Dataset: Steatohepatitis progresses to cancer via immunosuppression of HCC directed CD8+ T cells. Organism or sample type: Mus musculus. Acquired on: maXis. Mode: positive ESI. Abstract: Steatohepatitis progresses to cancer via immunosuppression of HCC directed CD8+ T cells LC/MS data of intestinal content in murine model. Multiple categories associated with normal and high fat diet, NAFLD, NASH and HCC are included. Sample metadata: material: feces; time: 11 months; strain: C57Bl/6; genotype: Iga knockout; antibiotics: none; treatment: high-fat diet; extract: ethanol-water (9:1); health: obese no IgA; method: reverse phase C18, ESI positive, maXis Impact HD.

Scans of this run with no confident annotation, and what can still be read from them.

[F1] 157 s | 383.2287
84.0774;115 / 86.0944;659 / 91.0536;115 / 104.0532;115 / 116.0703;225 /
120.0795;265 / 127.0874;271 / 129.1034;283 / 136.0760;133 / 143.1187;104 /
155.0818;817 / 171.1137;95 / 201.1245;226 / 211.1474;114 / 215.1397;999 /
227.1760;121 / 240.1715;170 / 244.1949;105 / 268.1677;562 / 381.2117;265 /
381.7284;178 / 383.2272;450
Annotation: Ion C18H31N4O5+, likely [M+H]+ of C18H30N4O5; structure open. Estimated probability 0.81.
Peaks: 383.2272 C18H31N4O5+ (precursor); 240.1715 C12H22N3O2+; 227.1760 C12H23N2O2+; 215.1397 C10H19N2O3+; 211.1474 C16H19+; 201.1245 C9H17N2O3+; 171.1137 C8H15N2O2+; 155.0818 C7H11N2O2+; 143.1187 C7H15N2O+; 136.0760 C8H10NO+; 127.0874 C6H11N2O+; 116.0703 C5H10NO2+; 91.0536 C7H7+

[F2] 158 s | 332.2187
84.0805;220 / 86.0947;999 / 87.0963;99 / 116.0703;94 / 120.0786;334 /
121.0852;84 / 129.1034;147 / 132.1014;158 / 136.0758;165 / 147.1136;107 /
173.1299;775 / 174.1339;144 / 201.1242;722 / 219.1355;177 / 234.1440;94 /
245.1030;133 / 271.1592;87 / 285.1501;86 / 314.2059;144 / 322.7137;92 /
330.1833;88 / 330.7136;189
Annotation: Ion formula C15H30N3O5+; adduct and structure open. This scan alone may not settle the call.

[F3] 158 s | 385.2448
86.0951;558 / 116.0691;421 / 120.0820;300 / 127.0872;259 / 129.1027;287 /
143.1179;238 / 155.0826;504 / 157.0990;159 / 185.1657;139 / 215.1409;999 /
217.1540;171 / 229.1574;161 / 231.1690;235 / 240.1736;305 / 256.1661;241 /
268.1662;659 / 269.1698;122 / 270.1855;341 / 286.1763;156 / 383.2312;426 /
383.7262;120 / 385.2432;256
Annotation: Ion C18H33N4O5+, likely [M+H]+ of C18H32N4O5; structure open.

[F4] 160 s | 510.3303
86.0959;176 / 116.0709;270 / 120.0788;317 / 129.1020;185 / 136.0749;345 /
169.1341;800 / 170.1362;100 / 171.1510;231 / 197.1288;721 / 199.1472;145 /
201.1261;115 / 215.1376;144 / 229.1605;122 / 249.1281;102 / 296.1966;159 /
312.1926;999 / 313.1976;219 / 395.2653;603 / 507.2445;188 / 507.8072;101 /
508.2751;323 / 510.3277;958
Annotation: Tentatively CC(C)C(N)C(=O)NC(C(=O)N1CCCC1C(=O)NC(C(=O)N1CCCC1C(=O)O)C(C)C)C(C)C or a related isomer (C25H43N5O6, [M+H]+). Estimated probability 0.51.
Possible structures for C25H43N5O6 [M+H]+ (probability): 41% CC(C)C(N)C(=O)NC(C(=O)N1CCCC1C(=O)NC(C(=O)N1CCCC1C(=O)O)C(C)C)C(C)C; 7% CC(C)C(N)C(=O)NC(C(=O)NC(C(=O)N1CCCC1C(=O)N1CCCC1C(=O)O)C(C)C)C(C)C; 3% CC(C)C(NC(=O)C1CCCN1)C(=O)NC(C(=O)NC(C(=O)N1CCCC1C(=O)O)C(C)C)C(C)C (in silico); 49% something else
Peaks: 510.3277 C25H44N5O6+ (precursor); 395.2653 C20H35N4O4+; 312.1926 C15H26N3O4+; 296.1966 C15H26N3O3+; 249.1281 C18H17O+; 201.1261 C12H15N3+•; 199.1472 C15H19+; 197.1288 C10H17N2O2+; 169.1341 C9H17N2O+; 136.0749 C8H10NO+; 129.1020 C6H13N2O+; 116.0709 C5H10NO2+; 86.0959 C5H12N+

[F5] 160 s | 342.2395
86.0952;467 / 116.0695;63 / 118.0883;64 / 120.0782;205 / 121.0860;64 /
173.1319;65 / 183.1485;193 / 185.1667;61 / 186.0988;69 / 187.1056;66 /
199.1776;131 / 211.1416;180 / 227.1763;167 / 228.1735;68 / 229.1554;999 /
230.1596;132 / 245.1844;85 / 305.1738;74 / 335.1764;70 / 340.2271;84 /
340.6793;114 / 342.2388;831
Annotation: Tentatively diprotin A, CCC(C)C(N)C(=O)N1CCCC1C(=O)NC(C(=O)O)C(C)CC or a related isomer (C17H31N3O4, [M+H]+). This scan alone may not settle the call. Estimated probability 0.58.
Possible structures for C17H31N3O4 [M+H]+ (probability): 14% diprotin A, CCC(C)C(N)C(=O)N1CCCC1C(=O)NC(C(=O)O)C(C)CC; 86% something else
Peaks: 342.2388 C17H32N3O4+ (precursor); 229.1554 C11H21N2O3+; 228.1735 C16H22N+; 227.1763 C12H23N2O2+; 183.1485 C10H19N2O+; 173.1319 C13H17+; 121.0860 C5H13O3+

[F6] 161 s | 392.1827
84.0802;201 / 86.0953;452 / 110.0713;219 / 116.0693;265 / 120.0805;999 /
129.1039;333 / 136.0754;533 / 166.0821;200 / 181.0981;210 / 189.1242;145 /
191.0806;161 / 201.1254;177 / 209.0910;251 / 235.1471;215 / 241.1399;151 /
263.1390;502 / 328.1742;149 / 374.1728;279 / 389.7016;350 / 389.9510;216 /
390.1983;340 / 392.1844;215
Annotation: Tentative composition C19H26N3O6+. Estimated probability 0.79.
Peaks: 392.1844 C19H26N3O6+ (precursor); 374.1728 C19H24N3O5+ (H2O lost); 263.1390 C14H19N2O3+; 235.1471 C18H19+; 209.0910 C10H13N2O3+; 201.1254 C12H15N3+•; 191.0806 C10H11N2O2+; 189.1242 C8H17N2O3+; 181.0981 C9H13N2O2+; 166.0821 C4H12N3O4+; 136.0754 C8H10NO+; 120.0805 C8H10N+; 110.0713 C5H8N3+; 84.0802 C5H10N+

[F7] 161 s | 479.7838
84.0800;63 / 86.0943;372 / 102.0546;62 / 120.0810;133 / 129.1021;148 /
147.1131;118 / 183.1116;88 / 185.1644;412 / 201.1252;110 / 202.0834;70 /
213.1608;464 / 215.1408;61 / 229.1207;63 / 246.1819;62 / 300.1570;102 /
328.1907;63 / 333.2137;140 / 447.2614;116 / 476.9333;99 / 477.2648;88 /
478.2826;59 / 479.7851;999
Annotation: Low-mass fragments fit 120.0810 C8H10N+, 102.0546 C4H8NO2+, 84.0800 C5H10N+. Often a marker: 120.0810 (phenylalanine immonium); isomers are possible.

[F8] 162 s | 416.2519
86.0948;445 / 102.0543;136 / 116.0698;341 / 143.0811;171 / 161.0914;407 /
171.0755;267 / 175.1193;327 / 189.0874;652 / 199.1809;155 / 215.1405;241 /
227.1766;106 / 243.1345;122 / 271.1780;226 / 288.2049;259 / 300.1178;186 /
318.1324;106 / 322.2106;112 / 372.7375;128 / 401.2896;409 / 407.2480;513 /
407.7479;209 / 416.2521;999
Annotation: Low-mass fragments fit 161.0914 C6H13N2O3+, 143.0811 C6H11N2O2+, 116.0698 C5H10NO2+, 102.0543 C4H8NO2+.

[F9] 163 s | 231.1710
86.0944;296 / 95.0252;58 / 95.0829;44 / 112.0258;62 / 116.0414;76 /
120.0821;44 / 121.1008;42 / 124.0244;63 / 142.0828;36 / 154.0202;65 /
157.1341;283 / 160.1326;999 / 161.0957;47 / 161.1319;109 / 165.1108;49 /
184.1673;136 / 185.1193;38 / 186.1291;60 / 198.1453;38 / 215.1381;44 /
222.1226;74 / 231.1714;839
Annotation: Ion C11H23N2O3+, likely [M+H]+ of C11H22N2O3; structure open. This scan alone may not settle the call. Estimated probability 0.85.
Possible structures for C11H22N2O3 [M+H]+ (probability): 11% ethyl 2-[[(2S)-2-aminopropanoyl]amino]-3-methylpentanoate, CCOC(=O)C(NC(=O)C(C)N)C(C)CC; 89% something else
Peaks: 231.1714 C11H23N2O3+ (precursor); 215.1381 C10H19N2O3+ (CH4 lost); 160.1326 C8H18NO2+ (C3H5NO lost); 157.1341 C8H17N2O+ (C3H6O2 lost); 121.1008 C9H13+

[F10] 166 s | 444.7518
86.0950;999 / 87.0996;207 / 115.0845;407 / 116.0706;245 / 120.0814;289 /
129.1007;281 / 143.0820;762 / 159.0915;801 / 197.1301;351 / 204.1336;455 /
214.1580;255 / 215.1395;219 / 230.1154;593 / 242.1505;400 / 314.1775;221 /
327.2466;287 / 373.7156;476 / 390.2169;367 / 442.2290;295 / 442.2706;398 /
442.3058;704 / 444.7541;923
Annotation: Low-mass fragments fit 159.0915 C10H11N2+, 120.0814 C8H10N+, 116.0706 C5H10NO2+. Often a marker: 159.0915 (tryptophan immonium), 120.0814 (phenylalanine immonium); isomers are possible.

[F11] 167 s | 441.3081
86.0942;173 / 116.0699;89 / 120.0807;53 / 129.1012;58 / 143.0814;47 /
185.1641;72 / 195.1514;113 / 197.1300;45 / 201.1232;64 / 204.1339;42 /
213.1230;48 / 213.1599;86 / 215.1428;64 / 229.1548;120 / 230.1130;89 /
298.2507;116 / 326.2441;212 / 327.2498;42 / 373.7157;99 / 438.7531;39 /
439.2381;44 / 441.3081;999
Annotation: Tentative composition C22H41N4O5+. Estimated probability 0.61.
Peaks: 441.3081 C22H41N4O5+ (precursor); 326.2441 C17H32N3O3+; 230.1130 C9H16N3O4+; 229.1548 C11H21N2O3+; 215.1428 C15H19O+; 213.1599 C11H21N2O2+; 213.1230 C10H17N2O3+; 204.1339 C8H18N3O3+; 201.1232 C9H17N2O3+; 185.1641 C10H21N2O+; 143.0814 C6H11N2O2+; 120.0807 C8H10N+; 116.0699 C5H10NO2+

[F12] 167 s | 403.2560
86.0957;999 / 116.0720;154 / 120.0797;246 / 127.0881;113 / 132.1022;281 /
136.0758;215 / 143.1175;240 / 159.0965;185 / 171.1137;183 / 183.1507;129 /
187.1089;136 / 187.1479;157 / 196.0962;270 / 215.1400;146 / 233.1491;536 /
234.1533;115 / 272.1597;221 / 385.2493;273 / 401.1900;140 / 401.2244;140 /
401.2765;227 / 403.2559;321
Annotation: Tentative composition C18H35N4O6+. Estimated probability 0.61.
Peaks: 403.2559 C18H35N4O6+ (precursor); 272.1597 C12H22N3O4+; 233.1491 C10H21N2O4+; 215.1400 C10H19N2O3+; 196.0962 C10H14NO3+; 187.1479 C14H19+; 171.1137 C8H15N2O2+; 143.1175 C7H15N2O+; 136.0758 C8H10NO+; 132.1022 C6H14NO2+; 86.0957 C5H12N+

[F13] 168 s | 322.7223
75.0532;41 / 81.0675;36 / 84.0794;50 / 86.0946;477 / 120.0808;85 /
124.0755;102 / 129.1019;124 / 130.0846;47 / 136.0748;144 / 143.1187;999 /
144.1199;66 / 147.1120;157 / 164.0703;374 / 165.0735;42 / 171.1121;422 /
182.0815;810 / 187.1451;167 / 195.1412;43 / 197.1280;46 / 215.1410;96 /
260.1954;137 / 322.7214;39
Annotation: Low-mass fragments fit 120.0808 C8H10N+.

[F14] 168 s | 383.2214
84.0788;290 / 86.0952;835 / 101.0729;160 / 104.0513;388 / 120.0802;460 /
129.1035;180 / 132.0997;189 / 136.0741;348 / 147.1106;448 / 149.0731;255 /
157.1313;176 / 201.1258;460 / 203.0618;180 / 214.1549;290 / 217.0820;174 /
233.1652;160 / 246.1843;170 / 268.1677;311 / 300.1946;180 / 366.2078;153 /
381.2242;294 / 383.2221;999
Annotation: Low-mass fragments fit 120.0802 C8H10N+. Often a marker: 120.0802 (phenylalanine immonium); isomers are possible.

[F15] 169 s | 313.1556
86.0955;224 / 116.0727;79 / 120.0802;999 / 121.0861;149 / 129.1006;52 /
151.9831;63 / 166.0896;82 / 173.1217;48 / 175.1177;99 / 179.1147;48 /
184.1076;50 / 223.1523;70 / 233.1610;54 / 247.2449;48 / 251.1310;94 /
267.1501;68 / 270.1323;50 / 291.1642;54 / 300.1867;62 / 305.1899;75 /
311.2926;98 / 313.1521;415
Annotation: Tentatively Phe-Phe, NC(Cc1ccccc1)C(=O)NC(Cc1ccccc1)C(=O)O or a related isomer (C18H20N2O3, [M+H]+). Likely class: Carboxylic acids and derivatives. Estimated probability 0.58.
Possible structures for C18H20N2O3 [M+H]+ (probability): 58% Phe-Phe, NC(Cc1ccccc1)C(=O)NC(Cc1ccccc1)C(=O)O; 42% something else
Peaks: 313.1521 C18H21N2O3+ (precursor); 267.1501 C17H19N2O+ (CH2O2 lost); 120.0802 C8H10N+; 86.0955 C5H12N+

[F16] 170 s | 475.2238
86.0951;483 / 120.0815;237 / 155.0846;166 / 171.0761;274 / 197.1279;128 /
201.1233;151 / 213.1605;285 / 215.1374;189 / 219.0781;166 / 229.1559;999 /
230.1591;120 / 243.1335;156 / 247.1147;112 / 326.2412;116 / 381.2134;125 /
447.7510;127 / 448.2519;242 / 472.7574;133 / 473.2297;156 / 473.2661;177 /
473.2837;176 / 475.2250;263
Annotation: Ion C20H35N4O7S+, likely [M+H]+ of C20H34N4O7S; structure open. This scan alone may not settle the call. Estimated probability 0.93.
Possible structures for C20H34N4O7S [M+H]+ (probability): 8% CCC(C)C(NC(=O)C1CCCN1C(=O)C(CCSC)NC(=O)C(N)CC(=O)O)C(=O)O (in silico); 3% CSCCC(NC(=O)C(N)CC(=O)O)C(=O)N1CCCC1C(=O)NC(CC(C)C)C(=O)O (in silico); 89% something else
Peaks: 475.2250 C20H35N4O7S+ (precursor); 381.2134 C18H29N4O5+ (C2H6O2S lost); 247.1147 C15H19OS+; 243.1335 C11H19N2O4+; 229.1559 C11H21N2O3+; 219.0781 C14H9N3+•; 213.1605 C11H21N2O2+; 201.1233 C9H17N2O3+; 197.1279 C10H17N2O2+; 171.0761 C7H11N2O3+; 155.0846 C12H11+; 120.0815 C8H10N+

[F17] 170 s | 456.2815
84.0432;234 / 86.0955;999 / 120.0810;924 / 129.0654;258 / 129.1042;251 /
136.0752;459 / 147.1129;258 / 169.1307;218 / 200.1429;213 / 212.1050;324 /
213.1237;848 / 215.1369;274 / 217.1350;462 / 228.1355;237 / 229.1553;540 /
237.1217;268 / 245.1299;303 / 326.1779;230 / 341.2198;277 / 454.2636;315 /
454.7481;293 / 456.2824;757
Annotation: Ion C21H38N5O6+, likely [M+H]+ of C21H37N5O6; structure open. This scan alone may not settle the call. Estimated probability 0.86.
Peaks: 456.2824 C21H38N5O6+ (precursor); 245.1299 C14H17N2O2+; 229.1553 C11H21N2O3+; 213.1237 C10H17N2O3+; 200.1429 C14H18N+; 147.1129 C6H15N2O2+; 136.0752 C8H10NO+; 129.0654 C5H9N2O2+; 120.0810 C8H10N+; 86.0955 C5H12N+

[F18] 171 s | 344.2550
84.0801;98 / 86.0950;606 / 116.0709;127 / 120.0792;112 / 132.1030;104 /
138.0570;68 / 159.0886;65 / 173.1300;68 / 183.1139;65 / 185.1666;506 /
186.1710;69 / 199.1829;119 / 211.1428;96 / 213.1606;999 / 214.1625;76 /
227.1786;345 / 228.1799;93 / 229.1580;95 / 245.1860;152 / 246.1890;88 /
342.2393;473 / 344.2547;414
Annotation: Ion formula C17H34N3O4+; adduct and structure open. This scan alone may not settle the call.

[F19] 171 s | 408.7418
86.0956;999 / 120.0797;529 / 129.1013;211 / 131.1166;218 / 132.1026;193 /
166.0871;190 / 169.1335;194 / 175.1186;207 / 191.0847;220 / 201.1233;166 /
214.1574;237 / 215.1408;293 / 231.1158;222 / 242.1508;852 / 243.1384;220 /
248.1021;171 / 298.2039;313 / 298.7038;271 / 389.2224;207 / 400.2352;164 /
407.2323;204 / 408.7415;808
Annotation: Low-mass fragments fit 166.0871 C9H12NO2+, 132.1026 C6H14NO2+, 86.0956 C5H12N+. Often a marker: 86.0956 (leucine or isoleucine immonium); isomers are possible.

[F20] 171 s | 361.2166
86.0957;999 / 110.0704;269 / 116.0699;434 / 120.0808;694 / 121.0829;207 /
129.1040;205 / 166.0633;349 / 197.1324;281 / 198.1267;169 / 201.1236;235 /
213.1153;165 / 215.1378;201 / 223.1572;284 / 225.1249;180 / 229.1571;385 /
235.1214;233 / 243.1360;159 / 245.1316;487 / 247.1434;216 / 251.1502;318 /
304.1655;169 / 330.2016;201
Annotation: Low-mass fragments fit 120.0808 C8H10N+, 116.0699 C5H10NO2+, 110.0704 C5H8N3+, 86.0957 C5H12N+. Often a marker: 120.0808 (phenylalanine immonium), 110.0704 (histidine immonium), 86.0957 (leucine or isoleucine immonium); isomers are possible. Candidate ion formulas, none certain: C17H33N2O4S+ (score 0.19, explains 61%).

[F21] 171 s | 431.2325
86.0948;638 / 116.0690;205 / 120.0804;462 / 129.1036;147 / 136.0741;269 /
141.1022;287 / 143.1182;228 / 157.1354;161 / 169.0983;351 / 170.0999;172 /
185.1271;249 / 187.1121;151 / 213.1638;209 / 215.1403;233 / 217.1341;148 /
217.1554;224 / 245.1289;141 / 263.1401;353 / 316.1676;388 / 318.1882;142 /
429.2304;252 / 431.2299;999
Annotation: Tentative composition C22H31N4O5+. This scan alone may not settle the call. Estimated probability 0.73.
Peaks: 431.2299 C22H31N4O5+ (precursor); 263.1401 C14H19N2O3+; 245.1289 C14H17N2O2+; 217.1554 C10H21N2O3+; 217.1341 C13H17N2O+; 213.1638 C16H21+; 187.1121 C13H15O+; 143.1182 C7H15N2O+; 141.1022 C7H13N2O+; 136.0741 C6H8N4+•; 120.0804 C8H10N+

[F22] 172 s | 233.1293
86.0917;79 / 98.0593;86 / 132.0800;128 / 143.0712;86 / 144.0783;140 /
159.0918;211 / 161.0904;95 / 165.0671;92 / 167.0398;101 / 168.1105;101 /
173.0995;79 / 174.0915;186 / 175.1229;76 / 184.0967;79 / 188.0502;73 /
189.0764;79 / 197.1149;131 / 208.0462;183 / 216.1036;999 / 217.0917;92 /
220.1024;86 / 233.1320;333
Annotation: Ion formula C13H17N2O2+; adduct and structure open.
